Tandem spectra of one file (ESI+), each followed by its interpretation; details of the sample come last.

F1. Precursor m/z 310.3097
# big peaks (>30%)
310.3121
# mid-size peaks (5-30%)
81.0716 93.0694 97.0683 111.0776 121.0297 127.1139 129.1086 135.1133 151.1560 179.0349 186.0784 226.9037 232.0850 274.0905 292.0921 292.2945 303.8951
Unassigned. Retention 8.1 min.

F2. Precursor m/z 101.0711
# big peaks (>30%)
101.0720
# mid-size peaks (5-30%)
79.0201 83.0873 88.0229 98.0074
The ion is C4H9N2O+. A better scan would help confirm this. Retention 8.5 min.

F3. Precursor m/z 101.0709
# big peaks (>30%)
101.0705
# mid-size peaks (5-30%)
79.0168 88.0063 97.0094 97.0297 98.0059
Best ion formula, uncertain: C4H9N2O+. Retention 8.1 min.

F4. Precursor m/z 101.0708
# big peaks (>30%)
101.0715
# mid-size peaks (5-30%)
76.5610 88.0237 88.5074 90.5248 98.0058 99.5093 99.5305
C4H9N2O+; most likely C4H8N2O as [M+H]+. No structure assigned. Retention 8.0 min.

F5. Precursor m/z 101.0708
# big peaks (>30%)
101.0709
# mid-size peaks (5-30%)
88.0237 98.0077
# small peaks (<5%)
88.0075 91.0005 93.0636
Best ion formula, uncertain: C4H9N2O+. Retention 8.9 min.

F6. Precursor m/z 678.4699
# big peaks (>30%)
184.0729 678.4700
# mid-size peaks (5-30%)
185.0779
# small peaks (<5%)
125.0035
The ion is C35H69NO9P+. Class: Glycerophospholipids. A better scan would help confirm this. Confidence 0.96. Retention 7.3 min.
Peak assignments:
  184.0729 = C5H15NO4P+
  678.4700 = C35H69NO9P+ precursor

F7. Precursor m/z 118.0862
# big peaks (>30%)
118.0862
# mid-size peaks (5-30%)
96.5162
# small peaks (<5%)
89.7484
Best ion formula, uncertain: C5H12NO2+. A better scan would help confirm this. Retention 7.4 min.

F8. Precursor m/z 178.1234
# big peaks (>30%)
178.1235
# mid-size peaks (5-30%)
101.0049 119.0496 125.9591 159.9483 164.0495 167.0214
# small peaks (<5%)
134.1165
Precursor loses C3H9N to 119.0496. Retention 8.0 min.

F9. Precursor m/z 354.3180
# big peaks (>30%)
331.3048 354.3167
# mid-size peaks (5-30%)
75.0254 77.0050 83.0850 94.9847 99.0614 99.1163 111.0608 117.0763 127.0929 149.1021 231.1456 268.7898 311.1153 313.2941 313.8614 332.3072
Unassigned. Retention 9.2 min.

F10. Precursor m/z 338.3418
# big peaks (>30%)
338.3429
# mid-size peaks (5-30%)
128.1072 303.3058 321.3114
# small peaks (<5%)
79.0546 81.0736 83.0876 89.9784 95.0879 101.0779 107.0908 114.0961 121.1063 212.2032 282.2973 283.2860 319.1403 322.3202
The ion is C22H44NO+. Retention 9.4 min.

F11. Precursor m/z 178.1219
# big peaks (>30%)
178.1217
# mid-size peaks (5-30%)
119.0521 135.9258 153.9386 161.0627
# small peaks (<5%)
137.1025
Best ion formula, uncertain: C11H16NO+. A better scan would help confirm this. Retention 9.0 min.

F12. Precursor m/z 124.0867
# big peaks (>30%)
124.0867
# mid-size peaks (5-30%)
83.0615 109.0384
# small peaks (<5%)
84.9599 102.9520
Best ion formula, uncertain: C6H10N3+. A better scan would help confirm this. Retention 8.6 min.

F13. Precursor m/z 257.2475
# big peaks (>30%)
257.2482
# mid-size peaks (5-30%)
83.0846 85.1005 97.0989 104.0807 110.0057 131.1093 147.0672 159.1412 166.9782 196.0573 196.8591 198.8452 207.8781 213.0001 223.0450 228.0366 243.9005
The ion is C16H33O2+. A better scan would help confirm this. Retention 7.7 min.

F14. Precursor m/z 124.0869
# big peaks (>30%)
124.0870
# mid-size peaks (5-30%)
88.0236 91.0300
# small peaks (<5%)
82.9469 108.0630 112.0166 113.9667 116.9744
C6H10N3+; most likely C6H9N3 as [M+H]+. No structure assigned. Retention 8.0 min.

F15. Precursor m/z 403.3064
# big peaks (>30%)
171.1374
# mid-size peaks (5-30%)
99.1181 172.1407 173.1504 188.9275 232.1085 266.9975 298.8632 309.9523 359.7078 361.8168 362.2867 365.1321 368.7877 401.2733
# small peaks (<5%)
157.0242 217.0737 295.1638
Best ion formula, uncertain: C22H43O6+. A better scan would help confirm this. Confidence 0.72. Retention 7.3 min.
Peak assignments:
  171.1374 = C10H19O2+

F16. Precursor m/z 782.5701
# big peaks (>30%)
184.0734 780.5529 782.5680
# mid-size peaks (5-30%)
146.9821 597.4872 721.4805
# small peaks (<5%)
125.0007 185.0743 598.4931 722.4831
Best ion formula, uncertain: C44H81NO8P+. Class: Glycerophospholipids. Confidence 0.70. Retention 9.5 min.
Peak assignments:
  184.0734 = C5H15NO4P+
  597.4872 = C39H65O4+
  782.5680 = C44H81NO8P+ precursor

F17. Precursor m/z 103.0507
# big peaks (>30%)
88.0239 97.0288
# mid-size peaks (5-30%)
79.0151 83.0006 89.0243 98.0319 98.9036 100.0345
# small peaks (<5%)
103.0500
Best ion formula, uncertain: C3H7N2O2+. Much of the strong signal is not assigned to this ion. Retention 7.5 min.

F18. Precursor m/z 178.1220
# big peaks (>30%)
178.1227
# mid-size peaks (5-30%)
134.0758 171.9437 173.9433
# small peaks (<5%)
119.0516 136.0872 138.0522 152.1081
Best ion formula, uncertain: C11H16NO+. Retention 9.6 min.

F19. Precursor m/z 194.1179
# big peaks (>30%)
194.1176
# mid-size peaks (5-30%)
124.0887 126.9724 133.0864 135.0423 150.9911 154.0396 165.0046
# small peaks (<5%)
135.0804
The ion is C11H16NO2+. A better scan would help confirm this. Retention 8.4 min.

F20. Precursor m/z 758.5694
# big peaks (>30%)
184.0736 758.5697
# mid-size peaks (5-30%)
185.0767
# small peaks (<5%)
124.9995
Tentatively the lipid PC 34:2 (C42H80NO8P, [M+H]+). Confidence 0.54. Retention 9.4 min.

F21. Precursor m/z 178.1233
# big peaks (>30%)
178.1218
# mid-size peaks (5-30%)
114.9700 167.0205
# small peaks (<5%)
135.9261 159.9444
The ion is C11H16NO+. A better scan would help confirm this. Retention 8.5 min.

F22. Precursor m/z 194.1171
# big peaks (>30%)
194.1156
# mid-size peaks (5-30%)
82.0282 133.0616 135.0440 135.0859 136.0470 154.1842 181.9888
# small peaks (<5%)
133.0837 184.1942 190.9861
C11H16NO2+; most likely C11H15NO2 as [M+H]+. No structure assigned. Retention 8.0 min.

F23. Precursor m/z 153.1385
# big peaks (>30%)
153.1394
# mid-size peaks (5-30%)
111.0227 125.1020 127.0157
The ion is C9H17N2+. Retention 9.5 min.

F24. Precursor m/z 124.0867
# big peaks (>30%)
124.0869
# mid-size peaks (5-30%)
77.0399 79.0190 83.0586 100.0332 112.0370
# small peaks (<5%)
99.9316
Best ion formula, uncertain: C6H10N3+. A better scan would help confirm this. Retention 7.5 min.

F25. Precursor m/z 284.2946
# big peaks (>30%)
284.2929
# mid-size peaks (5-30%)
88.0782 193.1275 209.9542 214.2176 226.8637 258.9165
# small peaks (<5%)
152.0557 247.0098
The ion is C18H38NO+. Retention 7.6 min.

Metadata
Source: Mus musculus
MS platform: Bruker impact HD (Q-TOF)
This injection: time: embryonic day 15.5
Data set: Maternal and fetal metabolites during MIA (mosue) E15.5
